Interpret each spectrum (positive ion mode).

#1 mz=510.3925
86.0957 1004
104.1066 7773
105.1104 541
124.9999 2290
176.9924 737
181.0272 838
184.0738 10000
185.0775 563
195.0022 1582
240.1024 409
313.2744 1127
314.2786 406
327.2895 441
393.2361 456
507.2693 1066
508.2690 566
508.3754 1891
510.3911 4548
Probably LPC O-18:0, C26H56NO6P, as [M+H]+. Estimated probability 0.73. RT = 444 s.
Annotated peaks: 86.0957 = C5H12N+ | 104.1066 = C5H14NO+ | 124.9999 = C2H6O4P+ | 184.0738 = C5H15NO4P+ | 313.2744 = C19H37O3+ | 327.2895 = C20H39O3+ | 510.3911 = C26H57NO6P+ precursor

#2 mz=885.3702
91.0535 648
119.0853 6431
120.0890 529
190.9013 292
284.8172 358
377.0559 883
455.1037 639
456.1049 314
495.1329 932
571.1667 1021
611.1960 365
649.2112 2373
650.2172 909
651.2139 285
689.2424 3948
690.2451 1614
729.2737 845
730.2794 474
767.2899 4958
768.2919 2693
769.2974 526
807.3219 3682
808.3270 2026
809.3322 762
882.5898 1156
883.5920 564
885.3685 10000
Tentatively CC(C)(c1ccccc1)c1ccc(OP2(=O)OCC3(CO2)COP(=O)(Oc2ccc(C(C)(C)c4ccccc4)cc2C(C)(C)c2ccccc2)OC3)c(C(C)(C)c2ccccc2)c1 (C53H58O8P2, [M+H]+). Estimated probability 0.55. RT = 558 s.
Candidates for C53H58O8P2 [M+H]+, with the chance of each: CC(C)(c1ccccc1)c1ccc(OP2(=O)OCC3(CO2)COP(=O)(Oc2ccc(C(C)(C)c4ccccc4)cc2C(C)(C)c2ccccc2)OC3)c(C(C)(C)c2ccccc2)c1: 0.55 | something else: 0.45
Annotated peaks: 91.0535 = C7H7+ | 119.0853 = C9H11+ | 571.1667 = C36H28O5P+ | 729.2737 = C41H47O8P2+ | 768.2919 = C51H46O3P2+• | 807.3219 = C47H53O8P2+ (loss of C6H6) | 808.3270 = C47H54O8P2+• | 885.3685 = C53H59O8P2+ precursor

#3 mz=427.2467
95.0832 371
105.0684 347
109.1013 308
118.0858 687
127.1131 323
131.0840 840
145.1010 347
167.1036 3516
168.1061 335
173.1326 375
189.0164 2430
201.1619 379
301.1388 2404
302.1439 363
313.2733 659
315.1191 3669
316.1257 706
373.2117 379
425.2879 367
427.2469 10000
Best ion formula, uncertain: C24H36NaO5+. A better scan would help confirm this. RT = 478 s

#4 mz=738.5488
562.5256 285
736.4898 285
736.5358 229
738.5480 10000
Best ion formula, uncertain: C40H77NNaO9+. A better scan would help confirm this. RT = 583 s

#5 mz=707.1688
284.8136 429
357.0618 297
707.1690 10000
Likely siloxane background ion. A better scan would help confirm this. Estimated probability 0.93. RT = 581 s

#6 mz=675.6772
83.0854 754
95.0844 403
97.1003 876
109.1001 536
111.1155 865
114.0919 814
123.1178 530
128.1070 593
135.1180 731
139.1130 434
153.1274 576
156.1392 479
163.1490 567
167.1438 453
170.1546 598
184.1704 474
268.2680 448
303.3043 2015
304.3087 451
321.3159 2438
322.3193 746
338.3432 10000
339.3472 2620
Composition C44H87N2O2+; not identified further. This ion alone may not settle the call. RT = 571 s

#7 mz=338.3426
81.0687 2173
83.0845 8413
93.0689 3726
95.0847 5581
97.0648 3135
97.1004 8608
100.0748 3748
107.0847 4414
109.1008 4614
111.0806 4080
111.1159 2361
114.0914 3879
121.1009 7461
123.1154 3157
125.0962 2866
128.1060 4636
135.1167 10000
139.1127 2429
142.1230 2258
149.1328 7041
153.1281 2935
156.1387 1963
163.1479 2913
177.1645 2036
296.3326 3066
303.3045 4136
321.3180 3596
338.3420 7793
C22H44NO+; most likely C22H43NO as [M+H]+. No structure assigned. Likely class: Fatty Acyls. Estimated probability 0.96. RT = 567 s.
Annotated peaks: 81.0687 = C6H9+ | 83.0845 = C6H11+ | 93.0689 = C7H9+ | 95.0847 = C7H11+ | 97.0648 = C6H9O+ | 97.1004 = C7H13+ | 100.0748 = C5H10NO+ | 107.0847 = C8H11+ | 109.1008 = C8H13+ | 111.0806 = C7H11O+ | 111.1159 = C8H15+ | 114.0914 = C6H12NO+ | 121.1009 = C9H13+ | 125.0962 = C8H13O+ | 128.1060 = C7H14NO+ | 135.1167 = C10H15+ | 142.1230 = C8H16NO+ | 149.1328 = C11H17+ | 156.1387 = C9H18NO+ | 163.1479 = C12H19+ | 303.3045 = C22H39+ (loss of H2O + NH3) | 338.3420 = C22H44NO+ precursor

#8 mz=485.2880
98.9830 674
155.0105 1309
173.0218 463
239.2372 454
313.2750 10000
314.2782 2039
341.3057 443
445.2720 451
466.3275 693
Composition C22H46O9P+; not identified further. This ion alone may not settle the call. RT = 443 s

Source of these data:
Sample origin: Kyphosus vaigiensis
MS platform: maXis
Preparation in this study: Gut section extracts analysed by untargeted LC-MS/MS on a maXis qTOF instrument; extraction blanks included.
Material: gut (foregut or midgut)
Setting: farmed
Treatment: Gracilaria diet
Project: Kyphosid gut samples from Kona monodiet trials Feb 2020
